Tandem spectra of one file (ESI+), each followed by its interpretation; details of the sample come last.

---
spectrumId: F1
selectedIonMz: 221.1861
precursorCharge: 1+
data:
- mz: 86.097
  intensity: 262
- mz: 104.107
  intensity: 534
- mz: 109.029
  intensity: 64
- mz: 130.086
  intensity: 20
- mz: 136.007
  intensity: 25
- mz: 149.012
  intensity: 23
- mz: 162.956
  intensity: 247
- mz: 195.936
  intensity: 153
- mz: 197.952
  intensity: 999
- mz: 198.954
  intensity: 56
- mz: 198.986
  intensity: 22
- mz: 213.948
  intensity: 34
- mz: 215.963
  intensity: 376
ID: By mass alone: 104.107 C5H14NO+, 86.097 C5H12N+. It comes off at 0.3 min.

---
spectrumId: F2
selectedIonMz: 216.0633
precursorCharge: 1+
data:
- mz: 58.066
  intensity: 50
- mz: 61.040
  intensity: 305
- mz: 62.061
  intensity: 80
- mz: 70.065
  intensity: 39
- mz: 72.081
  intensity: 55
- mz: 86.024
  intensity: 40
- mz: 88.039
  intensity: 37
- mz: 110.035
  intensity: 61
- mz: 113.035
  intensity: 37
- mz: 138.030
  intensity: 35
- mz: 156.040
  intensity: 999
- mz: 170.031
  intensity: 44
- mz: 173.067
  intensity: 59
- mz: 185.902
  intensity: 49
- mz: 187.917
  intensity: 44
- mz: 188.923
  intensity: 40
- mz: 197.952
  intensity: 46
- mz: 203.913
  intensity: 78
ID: Ion formula probably C5H15NO6P+. Another ion of the same compound would help confirm this. It comes off at 0.3 min.

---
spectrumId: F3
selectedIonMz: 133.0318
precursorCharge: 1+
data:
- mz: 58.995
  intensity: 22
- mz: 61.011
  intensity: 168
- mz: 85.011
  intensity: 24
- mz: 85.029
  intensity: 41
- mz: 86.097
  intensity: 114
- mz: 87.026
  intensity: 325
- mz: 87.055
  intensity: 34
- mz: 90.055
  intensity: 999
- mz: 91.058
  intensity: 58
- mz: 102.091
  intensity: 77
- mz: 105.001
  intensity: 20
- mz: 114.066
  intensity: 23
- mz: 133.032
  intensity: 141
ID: Precursor loses CH2O2 to 87.026. It comes off at 0.3 min.

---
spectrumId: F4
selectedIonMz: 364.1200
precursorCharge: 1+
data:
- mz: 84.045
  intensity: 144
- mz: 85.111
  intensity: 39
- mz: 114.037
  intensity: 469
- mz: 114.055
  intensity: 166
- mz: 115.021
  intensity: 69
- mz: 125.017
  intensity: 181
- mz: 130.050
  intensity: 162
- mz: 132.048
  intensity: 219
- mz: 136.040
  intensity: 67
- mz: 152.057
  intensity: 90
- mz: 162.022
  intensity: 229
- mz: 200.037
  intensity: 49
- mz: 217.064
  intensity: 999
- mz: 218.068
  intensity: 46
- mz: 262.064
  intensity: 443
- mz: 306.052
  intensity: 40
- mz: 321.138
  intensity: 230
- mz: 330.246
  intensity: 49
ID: By mass alone: 130.050 C5H8NO3+, 114.055 C5H8NO2+, 84.045 C4H6NO+. It comes off at 0.4 min.

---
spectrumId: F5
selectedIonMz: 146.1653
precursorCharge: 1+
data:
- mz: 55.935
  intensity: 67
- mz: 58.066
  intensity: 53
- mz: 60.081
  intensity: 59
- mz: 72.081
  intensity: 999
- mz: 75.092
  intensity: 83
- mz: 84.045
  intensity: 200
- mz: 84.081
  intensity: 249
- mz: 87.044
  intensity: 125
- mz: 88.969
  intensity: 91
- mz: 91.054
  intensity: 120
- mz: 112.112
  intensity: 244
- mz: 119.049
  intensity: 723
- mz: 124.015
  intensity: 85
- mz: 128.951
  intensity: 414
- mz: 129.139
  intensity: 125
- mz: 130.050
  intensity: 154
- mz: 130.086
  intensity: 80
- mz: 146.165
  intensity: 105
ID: [M+H]+ of C7H19N3, probably spermidine, NCCCCNCCCN. Some main peaks are unassigned, so the spectrum may be mixed. It comes off at 0.4 min.

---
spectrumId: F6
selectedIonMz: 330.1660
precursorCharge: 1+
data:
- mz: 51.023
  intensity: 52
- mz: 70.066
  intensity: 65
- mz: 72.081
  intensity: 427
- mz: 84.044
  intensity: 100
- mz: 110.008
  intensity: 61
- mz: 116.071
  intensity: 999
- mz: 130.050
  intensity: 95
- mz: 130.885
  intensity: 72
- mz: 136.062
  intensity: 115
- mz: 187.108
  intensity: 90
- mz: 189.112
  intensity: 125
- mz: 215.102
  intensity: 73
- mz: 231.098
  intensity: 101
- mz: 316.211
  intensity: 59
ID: [M+H]+ of C14H23N3O6; a weak lead is Asp-Val-Pro, CC(C)C(NC(=O)C(N)CC(=O)O)C(=O)N1CCCC1C(=O)O or something close to it. Class: Carboxylic acids and derivatives. It comes off at 0.4 min.
Structure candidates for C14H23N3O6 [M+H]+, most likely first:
- Asp-Val-Pro, CC(C)C(NC(=O)C(N)CC(=O)O)C(=O)N1CCCC1C(=O)O (63%)
- other (37%)
Fragment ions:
- 231.098 C9H15N2O5+ (C5H9NO lost)
- 215.102 C9H15N2O4+
- 189.112 C9H17O4+
- 187.108 C8H15N2O3+
- 130.050 C5H8NO3+
- 116.071 C5H10NO2+
- 110.008 CH4NO5+
- 84.044 C4H6NO+
- 72.081 C4H10N+
- 70.066 C4H8N+
- 51.023 C4H3+

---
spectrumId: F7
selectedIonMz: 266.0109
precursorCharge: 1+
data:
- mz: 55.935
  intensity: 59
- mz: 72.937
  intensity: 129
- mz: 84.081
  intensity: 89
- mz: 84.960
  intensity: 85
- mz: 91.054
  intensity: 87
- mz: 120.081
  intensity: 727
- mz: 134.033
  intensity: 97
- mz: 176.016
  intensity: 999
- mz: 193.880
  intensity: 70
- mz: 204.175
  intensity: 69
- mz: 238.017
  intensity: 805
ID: Probably not a sample metabolite as such: iron adduct ion, FeC10H12NO4+. A better scan would help confirm this. It comes off at 0.5 min.

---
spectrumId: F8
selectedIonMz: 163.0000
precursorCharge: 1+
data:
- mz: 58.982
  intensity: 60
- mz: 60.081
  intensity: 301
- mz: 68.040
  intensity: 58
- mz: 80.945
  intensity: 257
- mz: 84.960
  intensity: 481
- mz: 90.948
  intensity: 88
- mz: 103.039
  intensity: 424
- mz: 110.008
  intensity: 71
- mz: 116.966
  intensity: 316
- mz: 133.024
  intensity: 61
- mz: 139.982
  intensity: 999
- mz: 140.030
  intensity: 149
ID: Reads as inorganic or metal-containing ion. It comes off at 0.9 min.

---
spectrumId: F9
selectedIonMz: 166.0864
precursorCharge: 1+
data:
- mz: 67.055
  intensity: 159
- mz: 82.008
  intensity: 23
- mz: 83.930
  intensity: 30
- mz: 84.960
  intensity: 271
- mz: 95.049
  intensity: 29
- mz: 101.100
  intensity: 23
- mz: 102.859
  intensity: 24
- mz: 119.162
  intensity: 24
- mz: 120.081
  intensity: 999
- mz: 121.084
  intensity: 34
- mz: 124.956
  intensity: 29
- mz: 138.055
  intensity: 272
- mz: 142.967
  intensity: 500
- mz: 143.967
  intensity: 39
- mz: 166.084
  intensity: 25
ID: [M+H]+ of C9H11NO2; best candidate, uncertain: Phenylalanine, NC(Cc1ccccc1)C(=O)O. It comes off at 1.3 min.
Structure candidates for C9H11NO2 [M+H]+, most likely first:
- Phenylalanine, NC(Cc1ccccc1)C(=O)O (68%)
- 2-amino-2-cyclohepta-2,4,6-trien-1-ylacetic acid, NC(C(=O)O)C1C=CC=CC=C1 (4%)
- other (28%)
Fragment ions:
- 138.055 C7H8NO2+ (C2H4 lost)
- 120.081 C8H10N+ (CH2O2 lost)
- 67.055 C5H7+ (C4H5NO2 lost)

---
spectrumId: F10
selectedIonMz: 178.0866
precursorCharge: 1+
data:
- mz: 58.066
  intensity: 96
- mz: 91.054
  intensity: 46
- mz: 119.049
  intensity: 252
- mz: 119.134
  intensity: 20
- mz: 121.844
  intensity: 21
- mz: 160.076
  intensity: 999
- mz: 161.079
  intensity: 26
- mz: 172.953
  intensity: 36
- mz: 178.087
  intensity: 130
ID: [M+H]+ of C10H11NO2, probably 5-Hydroxytryptophol, OCCc1c[nH]c2ccc(O)cc12. It comes off at 1.9 min.
Structure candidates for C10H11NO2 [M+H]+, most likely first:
- 5-Hydroxytryptophol, OCCc1c[nH]c2ccc(O)cc12 (74%)
- other (26%)
Fragment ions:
- 178.087 precursor
- 160.076 C10H10NO+ (H2O lost)
- 119.049 C8H7O+ (C2H5NO lost)
- 91.054 C7H7+ (C3H5NO2 lost)
- 58.066 C3H8N+

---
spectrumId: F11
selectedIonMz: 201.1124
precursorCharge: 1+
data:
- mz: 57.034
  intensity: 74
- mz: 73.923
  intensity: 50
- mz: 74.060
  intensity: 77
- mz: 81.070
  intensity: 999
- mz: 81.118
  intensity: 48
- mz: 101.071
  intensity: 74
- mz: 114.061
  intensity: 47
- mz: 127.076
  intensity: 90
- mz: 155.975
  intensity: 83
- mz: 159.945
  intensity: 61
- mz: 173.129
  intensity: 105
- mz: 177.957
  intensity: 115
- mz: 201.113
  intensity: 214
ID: Ion formula probably C10H17O4+. It comes off at 2.1 min.
Fragment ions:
- 201.113 precursor
- 127.076 C7H11O2+ (C3H6O2 lost)
- 81.070 C6H9+
- 57.034 C3H5O+

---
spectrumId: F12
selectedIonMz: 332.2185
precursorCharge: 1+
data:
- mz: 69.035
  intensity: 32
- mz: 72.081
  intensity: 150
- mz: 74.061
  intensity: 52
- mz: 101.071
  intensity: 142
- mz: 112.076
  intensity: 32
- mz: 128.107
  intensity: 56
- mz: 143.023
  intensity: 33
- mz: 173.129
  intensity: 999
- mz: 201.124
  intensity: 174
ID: C15H30N3O5+; most likely C15H29N3O5 as [M+H]+. No structure assigned. Class: Carboxylic acids and derivatives. It comes off at 2.1 min.
Structure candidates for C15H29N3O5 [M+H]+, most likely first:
- Thr-Val-Leu, CC(C)CC(NC(=O)C(NC(=O)C(N)C(C)O)C(C)C)C(=O)O (21%)
- Thr-Val-Ile, CCC(C)C(NC(=O)C(NC(=O)C(N)C(C)O)C(C)C)C(=O)O (9%)
- other (70%)
Fragment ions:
- 201.124 C9H17N2O3+
- 173.129 C8H17N2O2+
- 128.107 C7H14NO+
- 101.071 C4H9N2O+
- 74.061 C3H8NO+
- 72.081 C4H10N+

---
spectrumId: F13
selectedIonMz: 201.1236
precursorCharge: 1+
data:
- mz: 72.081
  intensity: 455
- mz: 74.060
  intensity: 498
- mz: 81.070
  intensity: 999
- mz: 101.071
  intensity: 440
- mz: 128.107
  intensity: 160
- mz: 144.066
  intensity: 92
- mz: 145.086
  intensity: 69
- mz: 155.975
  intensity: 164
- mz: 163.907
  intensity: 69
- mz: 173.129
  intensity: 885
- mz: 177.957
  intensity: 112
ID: Ion formula probably C9H17N2O3+. It comes off at 2.1 min.
Structure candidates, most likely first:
- valylthreonine, CC(C)C(N)C(=O)NC(C(=O)O)C(C)O as [M+H-H2O]+ (8%)
- 3-[(1R)-1-hydroxyethyl]-6-propan-2-ylpiperazine-2,5-dione, CC(C)C1NC(=O)C(C(C)O)NC1=O as [M+H]+ (4%)
- other (88%)
Fragment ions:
- 173.129 C8H17N2O2+ (CO lost)
- 145.086 C7H13O3+ (C2H4N2 lost)
- 144.066 C6H10NO3+ (C3H7N lost)
- 128.107 C7H14NO+ (C2H3NO2 lost)
- 101.071 C4H9N2O+
- 81.070 C6H9+
- 74.060 C3H8NO+
- 72.081 C4H10N+

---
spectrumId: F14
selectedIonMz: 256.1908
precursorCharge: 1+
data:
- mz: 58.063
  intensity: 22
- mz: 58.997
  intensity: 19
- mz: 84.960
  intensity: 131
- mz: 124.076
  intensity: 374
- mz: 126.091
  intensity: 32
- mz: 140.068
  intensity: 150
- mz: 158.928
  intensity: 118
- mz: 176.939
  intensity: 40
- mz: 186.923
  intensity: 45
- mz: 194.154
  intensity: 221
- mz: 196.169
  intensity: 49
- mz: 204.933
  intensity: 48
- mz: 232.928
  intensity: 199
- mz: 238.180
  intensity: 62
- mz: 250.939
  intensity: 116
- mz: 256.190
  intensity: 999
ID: Precursor loses H2O to 238.180, C2H4O2 to 196.169. By mass alone: 126.091 C7H12NO+, 124.076 C7H10NO+. It comes off at 2.3 min.

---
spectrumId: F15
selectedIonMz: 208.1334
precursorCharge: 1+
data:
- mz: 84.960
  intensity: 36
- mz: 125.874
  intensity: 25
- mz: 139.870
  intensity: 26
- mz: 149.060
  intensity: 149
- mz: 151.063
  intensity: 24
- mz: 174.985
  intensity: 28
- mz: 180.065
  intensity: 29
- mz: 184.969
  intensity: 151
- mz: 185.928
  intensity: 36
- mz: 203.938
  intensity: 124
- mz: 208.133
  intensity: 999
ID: Ion formula probably C12H18NO2+. A better scan would help confirm this. It comes off at 2.4 min.

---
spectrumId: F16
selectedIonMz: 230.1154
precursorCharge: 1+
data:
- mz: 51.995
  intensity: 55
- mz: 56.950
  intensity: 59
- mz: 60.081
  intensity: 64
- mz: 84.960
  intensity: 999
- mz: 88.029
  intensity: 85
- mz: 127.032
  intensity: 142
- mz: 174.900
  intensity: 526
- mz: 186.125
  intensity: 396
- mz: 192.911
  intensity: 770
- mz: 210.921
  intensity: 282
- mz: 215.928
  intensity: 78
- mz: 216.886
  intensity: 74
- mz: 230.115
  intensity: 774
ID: Ion formula probably C12H17NNaO2+. Another ion of the same compound would help confirm this. Some main peaks are unassigned, so the spectrum may be mixed. It comes off at 2.4 min.

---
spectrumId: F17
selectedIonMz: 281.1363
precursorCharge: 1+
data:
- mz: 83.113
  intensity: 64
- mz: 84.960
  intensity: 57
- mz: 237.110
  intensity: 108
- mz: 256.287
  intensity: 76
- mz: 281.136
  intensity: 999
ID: Ion formula probably C13H22NaO5+. A better scan would help confirm this. It comes off at 2.4 min.

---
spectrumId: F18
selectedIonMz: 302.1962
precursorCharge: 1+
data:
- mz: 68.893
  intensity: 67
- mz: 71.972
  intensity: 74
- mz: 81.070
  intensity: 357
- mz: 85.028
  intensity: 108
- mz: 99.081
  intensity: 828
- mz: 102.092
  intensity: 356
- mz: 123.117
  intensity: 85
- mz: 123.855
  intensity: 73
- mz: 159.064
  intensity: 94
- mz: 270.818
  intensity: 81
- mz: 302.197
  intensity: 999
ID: [M+H]+ of C15H27NO5; best candidate, uncertain: CC1(C)CC(OC(=O)CCC(=O)O)CC(C)(C)N1CCO. A better scan would help confirm this. It comes off at 2.4 min.
Structure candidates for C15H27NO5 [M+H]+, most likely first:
- CC1(C)CC(OC(=O)CCC(=O)O)CC(C)(C)N1CCO (58%)
- CC1(C)CC(O)CC(C)(C)N1CCOC(=O)CCC(=O)O (4%)
- CCON1C(C)(C)CC(OC(=O)CCC(=O)O)CC1(C)C (3%)
- CC(O)N1C(C)(C)CC(OC(=O)CCC(=O)O)CC1(C)C (3%)
- other (32%)
Fragment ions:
- 302.197 precursor
- 123.117 C9H15+
- 102.092 C5H12NO+
- 99.081 C6H11O+
- 85.028 C4H5O2+
- 81.070 C6H9+

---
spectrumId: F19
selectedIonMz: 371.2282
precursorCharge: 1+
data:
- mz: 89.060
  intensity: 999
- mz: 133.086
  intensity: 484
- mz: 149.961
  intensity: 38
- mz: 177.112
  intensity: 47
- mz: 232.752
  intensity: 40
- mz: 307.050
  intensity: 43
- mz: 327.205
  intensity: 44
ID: [M+H]+ of C16H34O9; best candidate, uncertain: Octaethylene glycol, OCCOCCOCCOCCOCCOCCOCCOCCO. Class: Organooxygen compounds. It comes off at 2.5 min.
Structure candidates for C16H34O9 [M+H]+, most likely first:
- Octaethylene glycol, OCCOCCOCCOCCOCCOCCOCCOCCO (53%)
- other (47%)
Fragment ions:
- 177.112 C8H17O4+
- 133.086 C6H13O3+
- 89.060 C4H9O2+

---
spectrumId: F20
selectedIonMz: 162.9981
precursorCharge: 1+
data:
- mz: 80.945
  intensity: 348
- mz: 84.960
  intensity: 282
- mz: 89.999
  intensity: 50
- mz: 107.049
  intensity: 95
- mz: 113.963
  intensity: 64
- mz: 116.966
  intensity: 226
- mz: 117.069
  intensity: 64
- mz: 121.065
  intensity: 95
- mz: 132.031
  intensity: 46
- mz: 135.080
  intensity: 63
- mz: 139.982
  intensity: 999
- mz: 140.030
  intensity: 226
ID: Reads as inorganic or metal-containing ion. It comes off at 2.5 min.

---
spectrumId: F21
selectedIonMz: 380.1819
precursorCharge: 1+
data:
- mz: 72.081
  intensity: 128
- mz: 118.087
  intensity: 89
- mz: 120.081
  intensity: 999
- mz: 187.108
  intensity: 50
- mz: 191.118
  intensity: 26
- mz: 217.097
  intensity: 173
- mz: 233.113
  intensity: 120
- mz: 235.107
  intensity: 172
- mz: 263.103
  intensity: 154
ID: Likely Phe-Asp-Val, CC(C)C(NC(=O)C(CC(=O)O)NC(=O)C(N)Cc1ccccc1)C(=O)O or a close isomer (C18H25N3O6, [M+H]+). Class: Carboxylic acids and derivatives. It comes off at 2.6 min.
Structure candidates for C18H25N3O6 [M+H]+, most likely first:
- Phe-Asp-Val, CC(C)C(NC(=O)C(CC(=O)O)NC(=O)C(N)Cc1ccccc1)C(=O)O (72%)
- other (28%)
Fragment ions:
- 263.103 C13H15N2O4+
- 235.107 C12H15N2O3+
- 233.113 C9H17N2O5+
- 217.097 C12H13N2O2+
- 187.108 C8H15N2O3+
- 120.081 C8H10N+
- 118.087 C5H12NO2+
- 72.081 C4H10N+

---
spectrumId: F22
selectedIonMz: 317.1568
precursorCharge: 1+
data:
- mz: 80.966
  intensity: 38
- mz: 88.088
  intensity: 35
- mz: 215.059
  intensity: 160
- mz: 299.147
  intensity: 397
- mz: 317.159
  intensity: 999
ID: Ion formula probably C13H26NaO7+. It comes off at 2.7 min.
Fragment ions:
- 317.159 precursor
- 299.147 C13H24NaO6+ (H2O lost)

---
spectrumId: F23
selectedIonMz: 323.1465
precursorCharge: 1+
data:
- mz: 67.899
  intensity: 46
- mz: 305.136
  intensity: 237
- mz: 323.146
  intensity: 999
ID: Ion formula probably C15H24NaO6+. Another ion of the same compound would help confirm this. It comes off at 2.7 min.
Fragment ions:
- 323.146 precursor
- 305.136 C15H22NaO5+ (H2O lost)

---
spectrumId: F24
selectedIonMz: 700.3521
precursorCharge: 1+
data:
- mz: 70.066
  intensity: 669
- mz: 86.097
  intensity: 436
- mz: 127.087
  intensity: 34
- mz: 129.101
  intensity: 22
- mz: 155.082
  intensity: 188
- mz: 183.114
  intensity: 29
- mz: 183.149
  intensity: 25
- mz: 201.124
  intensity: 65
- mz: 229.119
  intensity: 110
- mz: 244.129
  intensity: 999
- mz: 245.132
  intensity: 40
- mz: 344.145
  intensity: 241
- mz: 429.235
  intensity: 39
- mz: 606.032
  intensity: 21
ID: C30H50N7O12+; most likely C30H49N7O12 as [M+H]+. No structure assigned. It comes off at 2.7 min.
Fragment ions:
- 344.145 C14H22N3O7+
- 244.129 C10H18N3O4+
- 229.119 C10H17N2O4+
- 201.124 C9H17N2O3+
- 155.082 C7H11N2O2+
- 86.097 C5H12N+
- 70.066 C4H8N+

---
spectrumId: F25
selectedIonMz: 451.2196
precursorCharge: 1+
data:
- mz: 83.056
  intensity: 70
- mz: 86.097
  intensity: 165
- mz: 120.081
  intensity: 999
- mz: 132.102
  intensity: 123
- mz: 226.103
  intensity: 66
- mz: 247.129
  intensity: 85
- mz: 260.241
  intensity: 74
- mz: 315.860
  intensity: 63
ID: C21H31N4O7+; most likely C21H30N4O7 as [M+H]+. No structure assigned. Class: Polypeptides. A better scan would help confirm this. It comes off at 2.8 min.
Structure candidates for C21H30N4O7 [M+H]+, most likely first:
- CCC(C)C(NC(=O)C(CC(=O)O)NC(=O)CNC(=O)C(N)Cc1ccccc1)C(=O)O (in silico) (9%)
- CC(C)CC(NC(=O)C(CC(=O)O)NC(=O)CNC(=O)C(N)Cc1ccccc1)C(=O)O (in silico) (3%)
- other (88%)
Fragment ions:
- 247.129 C10H19N2O5+
- 226.103 C6H16N3O6+
- 132.102 C6H14NO2+
- 120.081 C8H10N+
- 86.097 C5H12N+

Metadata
Sample origin: Mus musculus
Instrument: Q Exactive
Preparation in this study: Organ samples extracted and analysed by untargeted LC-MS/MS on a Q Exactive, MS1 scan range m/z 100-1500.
Sample metadata: material: lung; sex: female
Study: ABX 3D Mouse Plates 22-28
